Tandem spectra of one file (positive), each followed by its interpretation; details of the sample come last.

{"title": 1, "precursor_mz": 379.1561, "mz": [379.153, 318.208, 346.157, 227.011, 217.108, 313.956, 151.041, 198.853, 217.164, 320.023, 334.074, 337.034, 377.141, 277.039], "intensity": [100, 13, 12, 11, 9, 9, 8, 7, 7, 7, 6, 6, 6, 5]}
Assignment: The ion is C14H28NaO10+. Another ion of the same compound would help confirm this. RT = 1.2 min

{"title": 2, "precursor_mz": 205.0970, "mz": [188.070, 159.093, 146.059, 189.072, 142.067, 118.080, 177.013, 144.075, 147.061, 135.116, 161.032, 115.056, 181.947, 190.081, 163.104, 132.073], "intensity": [100, 17, 14, 12, 10, 6, 6, 5, 5, 5, 4, 4, 4, 4, 3, 3], "annotation": ["C11H10NO2+ loss of NH3", "", "C9H8NO+ loss of C2H5NO", "", "", "", "", "", "", "", "", "", "", "", "", ""]}
Assignment: [M+H]+ of C11H12N2O2, probably Tryptophan, NC(Cc1c[nH]c2ccccc12)C(=O)O. Class: Indoles and derivatives. This scan alone may not settle the call. RT = 1.3 min.
Structure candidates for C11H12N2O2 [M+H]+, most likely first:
- Tryptophan, NC(Cc1c[nH]c2ccccc12)C(=O)O 87%
- none of these 13%

{"title": 3, "precursor_mz": 453.1859, "mz": [453.188, 160.073, 205.131, 362.085, 387.027, 357.404, 156.047, 281.041, 327.039, 417.989, 365.128, 208.096, 160.053, 306.111, 338.939, 216.983, 227.019, 177.027], "intensity": [100, 15, 12, 5, 4, 4, 4, 4, 3, 3, 3, 3, 3, 3, 3, 3, 3, 2], "annotation": ["C21H29N2O9+ precursor", "", "C12H17N2O+", "", "", "", "", "C11H9N2O7+", "", "", "", "C11H14NO3+", "", "C19H16NO3+", "", "", "C9H7O7+", ""]}
Assignment: Ion C21H29N2O9+, likely [M+H]+ of C21H28N2O9; structure open. This scan alone may not settle the call. RT = 1.3 min.
Structure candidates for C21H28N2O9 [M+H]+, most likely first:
- CN(C)CCc1c[nH]c2ccc(OC3OC(COC(=O)CC(=O)O)C(O)C(O)C3O)cc12 (in silico) 10%
- CN(C)CCc1c[nH]c2cccc(OC3OC(COC(=O)CC(=O)O)C(O)C(O)C3O)c12 (in silico) 5%
- none of these 85%

{"title": 4, "precursor_mz": 166.0872, "mz": [120.080, 149.059, 129.018, 84.960, 102.967, 131.048, 138.959, 162.002], "intensity": [100, 40, 13, 9, 9, 9, 8, 5], "annotation": ["C8H10N+ phenylalanine immonium", "C9H9O2+ loss of NH3", "", "", "", "C9H7O+ loss of H2O + NH3", "", ""]}
Assignment: [M+H]+ of C9H11NO2, probably Phenylalanine, NC(Cc1ccccc1)C(=O)O. Class: Carboxylic acids and derivatives. RT = 0.8 min.
Structure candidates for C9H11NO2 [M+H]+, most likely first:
- Phenylalanine, NC(Cc1ccccc1)C(=O)O 88%
- none of these 12%

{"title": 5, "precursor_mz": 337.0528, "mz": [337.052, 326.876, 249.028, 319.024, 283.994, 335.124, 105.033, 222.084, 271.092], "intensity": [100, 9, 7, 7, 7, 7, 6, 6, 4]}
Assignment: The ion is C13H14NaO9+. Another ion of the same compound would help confirm this. RT = 1.5 min

{"title": 6, "precursor_mz": 315.0703, "mz": [105.033, 123.045, 119.034, 147.029, 101.023, 251.054, 129.010, 297.059, 195.060, 105.008, 165.040, 255.236, 274.913, 261.966, 99.987, 85.023], "intensity": [100, 22, 14, 12, 9, 7, 6, 5, 5, 5, 5, 5, 4, 4, 4, 4], "annotation": ["C7H5O+", "C7H7O2+", "C4H7O4+", "C5H7O5+", "C4H5O3+", "C12H11O6+ loss of CH2O2 + H2O", "", "C13H13O8+ loss of H2O", "", "", "C5H9O6+", "", "", "", "", ""]}
Assignment: [M+H]+ of C13H14O9; best candidate, uncertain: 2-benzoyloxy-3,4,5-trihydroxyhexanedioic acid, O=C(OC(C(=O)O)C(O)C(O)C(O)C(=O)O)c1ccccc1. RT = 1.2 min.
Structure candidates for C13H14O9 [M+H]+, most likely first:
- 2-benzoyloxy-3,4,5-trihydroxyhexanedioic acid, O=C(OC(C(=O)O)C(O)C(O)C(O)C(=O)O)c1ccccc1 62%
- none of these 38%

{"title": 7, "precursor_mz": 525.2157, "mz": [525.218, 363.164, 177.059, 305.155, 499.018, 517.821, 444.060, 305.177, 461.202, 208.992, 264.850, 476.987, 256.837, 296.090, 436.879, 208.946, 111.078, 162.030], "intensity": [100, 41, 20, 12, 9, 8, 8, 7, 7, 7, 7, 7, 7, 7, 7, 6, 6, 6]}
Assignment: Ion formula probably C20H38NaO14+. Another ion of the same compound would help confirm this. RT = 1.6 min

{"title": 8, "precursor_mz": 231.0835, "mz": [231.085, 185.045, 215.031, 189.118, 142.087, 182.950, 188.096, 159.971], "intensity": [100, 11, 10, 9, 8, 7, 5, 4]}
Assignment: Ion formula probably C8H16NaO6+. May be an in-source fragment. RT = 0.4 min

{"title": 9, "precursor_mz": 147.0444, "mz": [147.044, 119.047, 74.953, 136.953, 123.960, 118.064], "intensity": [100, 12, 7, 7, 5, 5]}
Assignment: The ion is C9H7O2+. This scan alone may not settle the call. RT = 1.3 min

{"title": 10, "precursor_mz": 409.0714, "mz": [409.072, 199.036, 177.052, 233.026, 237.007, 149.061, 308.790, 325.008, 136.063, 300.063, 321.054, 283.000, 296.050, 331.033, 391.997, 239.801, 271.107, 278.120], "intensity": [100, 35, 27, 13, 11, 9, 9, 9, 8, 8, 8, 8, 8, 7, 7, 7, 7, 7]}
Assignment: The ion is C16H18NaO11+. This scan alone may not settle the call. RT = 1.4 min

{"title": 11, "precursor_mz": 265.1554, "mz": [177.054, 265.153, 176.128, 251.911, 146.028, 115.089, 248.126, 117.036, 249.127], "intensity": [100, 53, 9, 7, 7, 7, 6, 5, 5], "annotation": ["C10H9O3+ loss of C4H12N2", "C14H21N2O3+ precursor", "C8H18NO3+ loss of C6H3N", "", "", "", "C14H18NO3+ loss of NH3", "", ""]}
Assignment: [M+H]+ of C14H20N2O3; best candidate, uncertain: Feruloylputrescine, COc1cc(C=CC(=O)NCCCCN)ccc1O. RT = 1.5 min.
Structure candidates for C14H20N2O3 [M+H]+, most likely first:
- Feruloylputrescine, COc1cc(C=CC(=O)NCCCCN)ccc1O 57%
- COc1ccc(C=CC(=O)NCCCCN)cc1O 12%
- none of these 31%

{"title": 12, "precursor_mz": 332.0971, "mz": [105.034, 297.058, 158.977, 83.050, 251.055, 105.016, 140.048, 147.028, 149.063, 234.043, 298.061, 159.000, 165.040, 175.026, 114.054, 124.049, 193.037, 285.008], "intensity": [100, 44, 17, 16, 15, 14, 14, 14, 13, 13, 13, 10, 10, 10, 10, 10, 10, 10], "annotation": ["C7H5O+", "C13H13O8+ loss of H2O + NH3", "CH3O9+", "C5H7O+", "C12H11O6+ loss of CH7NO3", "", "", "C5H7O5+", "", "", "", "", "C5H9O6+", "", "", "", "", ""]}
Assignment: Ion C13H18NO9+, likely [M+NH4]+ of C13H14O9; structure open. This scan alone may not settle the call. RT = 1.2 min.
Structure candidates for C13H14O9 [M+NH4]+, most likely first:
- 2-benzoyloxy-3,4,5-trihydroxyhexanedioic acid, O=C(OC(C(=O)O)C(O)C(O)C(O)C(=O)O)c1ccccc1 45%
- O=C(OC(C(O)C(=O)O)C(O)C(O)C(=O)O)c1ccccc1 (in silico) 4%
- none of these 51%

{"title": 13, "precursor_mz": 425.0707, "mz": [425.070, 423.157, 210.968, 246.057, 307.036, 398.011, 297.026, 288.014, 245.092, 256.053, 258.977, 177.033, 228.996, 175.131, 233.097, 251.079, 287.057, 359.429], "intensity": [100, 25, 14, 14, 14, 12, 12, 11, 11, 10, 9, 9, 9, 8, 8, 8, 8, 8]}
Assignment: Ion formula probably C16H18NaO12+. Another ion of the same compound would help confirm this. RT = 1.6 min

{"title": 14, "precursor_mz": 268.1037, "mz": [136.062, 268.103, 107.076, 137.064, 193.041, 195.019, 137.019, 133.046, 192.909, 124.040, 247.941, 177.009, 248.014, 219.271, 170.908], "intensity": [100, 36, 16, 11, 10, 8, 7, 7, 6, 6, 5, 5, 4, 4, 3], "annotation": ["", "C10H14N5O4+ precursor", "", "", "", "", "", "", "", "C6H6NO2+", "", "", "", "", ""]}
Assignment: [M+H]+ of C10H13N5O4; best candidate, uncertain: Adenosine, Nc1ncnc2c1ncn2C1OC(CO)C(O)C1O. This scan alone may not settle the call. RT = 0.5 min.
Structure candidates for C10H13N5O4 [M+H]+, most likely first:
- Adenosine, Nc1ncnc2c1ncn2C1OC(CO)C(O)C1O 68%
- 5-[(6-aminopurin-9-yl)methyl]oxolane-2,3,4-triol, Nc1ncnc2c1ncn2CC1OC(O)C(O)C1O 3%
- none of these 29%

{"title": 15, "precursor_mz": 297.0608, "mz": [105.033, 297.059, 106.040, 283.175, 205.111, 89.053, 177.054, 197.956, 123.044, 177.118, 101.020, 251.050], "intensity": [100, 20, 10, 10, 5, 5, 5, 4, 4, 4, 3, 3], "annotation": ["C7H5O+", "C13H13O8+ precursor", "", "", "", "", "C10H9O3+", "", "C7H7O2+", "", "", ""]}
Assignment: Ion C13H13O8+, likely [M+H]+ of C13H12O8; structure open. This scan alone may not settle the call. RT = 1.5 min.
Structure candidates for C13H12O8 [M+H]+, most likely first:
- 2-(2-benzoyloxy-2-oxoethyl)-2-hydroxybutanedioic acid, O=C(O)CC(O)(CC(=O)OC(=O)c1ccccc1)C(=O)O 8%
- 2-benzoyloxypropane-1,2,3-tricarboxylic acid, O=C(O)CC(CC(=O)O)(OC(=O)c1ccccc1)C(=O)O 5%
- none of these 87%

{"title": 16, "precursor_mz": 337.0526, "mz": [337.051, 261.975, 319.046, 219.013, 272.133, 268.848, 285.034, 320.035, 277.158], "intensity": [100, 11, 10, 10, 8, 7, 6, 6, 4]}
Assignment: The ion is C13H14NaO9+. Another ion of the same compound would help confirm this. RT = 1.2 min

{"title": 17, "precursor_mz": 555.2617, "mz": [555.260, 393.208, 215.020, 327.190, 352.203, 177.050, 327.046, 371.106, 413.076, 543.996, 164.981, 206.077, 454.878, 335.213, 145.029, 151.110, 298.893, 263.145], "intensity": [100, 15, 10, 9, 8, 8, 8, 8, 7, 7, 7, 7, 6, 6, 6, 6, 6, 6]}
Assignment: The ion is C22H44NaO14+. Another ion of the same compound would help confirm this. RT = 1.7 min

{"title": 18, "precursor_mz": 462.2544, "mz": [283.176, 133.085, 284.178, 177.116, 265.155, 400.687, 89.048, 242.119, 251.150, 194.973, 182.947, 305.161, 425.028, 229.060, 282.717, 148.076, 240.989, 281.104], "intensity": [100, 27, 21, 13, 11, 11, 7, 7, 7, 7, 6, 6, 6, 6, 6, 5, 5, 5], "annotation": ["C12H27O7+", "C6H13O3+", "", "", "", "", "", "", "", "", "", "", "", "", "", "", "", ""]}
Assignment: Ion C18H40NO12+, likely [M+NH4]+ of C18H36O12; structure open. Class: Organooxygen compounds. This scan alone may not settle the call. RT = 1.4 min.
Structure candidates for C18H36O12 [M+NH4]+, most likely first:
- OCCOCCOCCOCCOCCOCCOC1OC(CO)C(O)C(O)C1O (in silico) 18%
- none of these 82%

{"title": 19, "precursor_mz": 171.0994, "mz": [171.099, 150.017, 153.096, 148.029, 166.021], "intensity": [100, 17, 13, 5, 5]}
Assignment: Ion formula probably C7H16NaO3+. Another ion of the same compound would help confirm this. RT = 1.6 min

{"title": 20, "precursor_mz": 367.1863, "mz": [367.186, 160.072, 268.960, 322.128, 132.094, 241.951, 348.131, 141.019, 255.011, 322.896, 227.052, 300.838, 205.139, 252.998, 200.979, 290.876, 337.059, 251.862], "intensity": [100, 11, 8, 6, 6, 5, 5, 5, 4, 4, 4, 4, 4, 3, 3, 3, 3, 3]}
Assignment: The ion is C18H27N2O6+. This scan alone may not settle the call. RT = 0.6 min

{"title": 21, "precursor_mz": 115.0754, "mz": [115.075, 97.066, 98.017, 75.022, 90.949, 74.938], "intensity": [100, 52, 3, 3, 3, 3], "annotation": ["C6H11O2+ precursor", "C6H9O+ loss of H2O", "", "", "", ""]}
Assignment: Ion C6H11O2+, likely [M+H]+ of C6H10O2; structure open. RT = 1.5 min.
Structure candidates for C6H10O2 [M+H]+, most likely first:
- Gamma-Caprolactone, CCC1CCC(=O)O1 11%
- none of these 89%

{"title": 22, "precursor_mz": 506.2823, "mz": [327.204, 506.284, 133.085, 328.209, 239.154, 450.534, 398.993, 177.112, 177.043, 328.154, 346.062, 407.468, 406.063, 88.954, 89.055, 117.016, 264.110, 443.047], "intensity": [100, 28, 21, 19, 11, 11, 10, 9, 8, 8, 8, 8, 8, 7, 7, 7, 7, 6], "annotation": ["", "C20H44NO13+ precursor", "C6H13O3+", "", "", "", "", "C8H17O4+", "", "", "", "", "", "", "", "", "", ""]}
Assignment: The ion is C20H44NO13+. Class: Organooxygen compounds. This scan alone may not settle the call. RT = 1.6 min

{"title": 23, "precursor_mz": 406.1633, "mz": [177.055, 199.037, 178.065, 406.164, 259.110, 145.027, 260.114, 260.083, 261.105, 233.028, 162.025, 200.048, 117.032, 156.084, 99.078, 259.150, 345.186, 153.056], "intensity": [100, 14, 14, 12, 10, 9, 9, 8, 8, 6, 6, 6, 6, 5, 4, 4, 4, 4], "annotation": ["C10H9O3+", "C12H7O3+", "C13H8N+", "C24H24NO5+ precursor", "C19H15O+", "C9H5O2+", "", "", "", "", "", "", "C8H5O+", "", "", "", "", ""]}
Assignment: Ion formula probably C24H24NO5+. This scan alone may not settle the call. RT = 1.7 min

{"title": 24, "precursor_mz": 409.0768, "mz": [409.071, 177.055, 199.037, 105.033, 254.987, 178.058, 261.008, 172.983, 117.027, 145.026, 171.026, 365.886, 407.057, 233.022, 255.010, 389.905, 387.020, 211.101], "intensity": [100, 28, 19, 14, 11, 10, 9, 9, 8, 7, 7, 7, 6, 6, 6, 6, 5, 5], "annotation": ["C16H18NaO11+ precursor", "C10H9O3+ feruloyl acylium", "", "C7H5O+", "", "", "", "", "", "C7H6NaO2+", "C5H8NaO5+", "", "", "", "", "", "", ""]}
Assignment: [M+Na]+ of C16H18O11, probably O-Feruloylgalactaric acid, COc1cc(C=CC(=O)OC(C(=O)O)C(O)C(O)C(O)C(=O)O)ccc1O. Class: Organooxygen compounds. This scan alone may not settle the call. RT = 1.4 min.
Structure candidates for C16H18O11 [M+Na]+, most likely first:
- O-Feruloylgalactaric acid, COc1cc(C=CC(=O)OC(C(=O)O)C(O)C(O)C(O)C(=O)O)ccc1O 78%
- none of these 22%

{"title": 25, "precursor_mz": 344.2282, "mz": [327.200, 89.059, 133.086, 199.150, 177.121, 344.230, 328.197, 272.081, 300.984, 340.998, 119.050, 222.141, 311.081, 329.212, 293.062], "intensity": [100, 24, 12, 11, 10, 10, 8, 7, 7, 7, 7, 7, 7, 6, 5], "annotation": ["C14H31O8+ loss of NH3", "C4H9O2+ (*CCOCCO)", "C6H13O3+ (*CCOCCOCCO)", "", "", "C14H34NO8+ precursor", "C13H30NO8+ loss of CH4", "", "", "", "C8H7O+", "", "", "", ""]}
Assignment: [M+NH4]+ of C14H30O8, probably heptaethylene glycol, OCCOCCOCCOCCOCCOCCOCCO. Class: Organooxygen compounds. RT = 1.7 min.
Structure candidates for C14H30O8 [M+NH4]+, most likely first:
- heptaethylene glycol, OCCOCCOCCOCCOCCOCCOCCO 82%
- none of these 18%

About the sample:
Species: Citrus sinensis
Instrument: maXis 4G
Material: leaf
Extract: ethanol (100%)
Data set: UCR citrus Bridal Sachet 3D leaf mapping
